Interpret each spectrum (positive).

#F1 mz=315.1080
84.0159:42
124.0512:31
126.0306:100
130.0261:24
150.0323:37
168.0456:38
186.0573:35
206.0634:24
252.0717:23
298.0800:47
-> Losses from the precursor: NH3 to 298.0800. No formula scored well. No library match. It comes off at 0.4 min.

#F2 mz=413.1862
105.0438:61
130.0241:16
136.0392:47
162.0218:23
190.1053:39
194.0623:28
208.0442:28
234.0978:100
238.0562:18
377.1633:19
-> Losses from the precursor: 2 H2O to 377.1633. No formula scored well. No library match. It comes off at 2.3 min.

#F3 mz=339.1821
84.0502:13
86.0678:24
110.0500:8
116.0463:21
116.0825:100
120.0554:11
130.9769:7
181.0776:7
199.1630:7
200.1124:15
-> Small ions: 120.0554 C6H6N3+. No formula scored well. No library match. It comes off at 2.6 min.

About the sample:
Organism or sample type: Clavulina cinerea
MS platform: impact HD
Sample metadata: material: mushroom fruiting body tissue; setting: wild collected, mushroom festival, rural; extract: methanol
Project: Mount Pisgah Mushrooms 2019 Samples
Keywords: Mushrooms, Mount Pisgah
Repository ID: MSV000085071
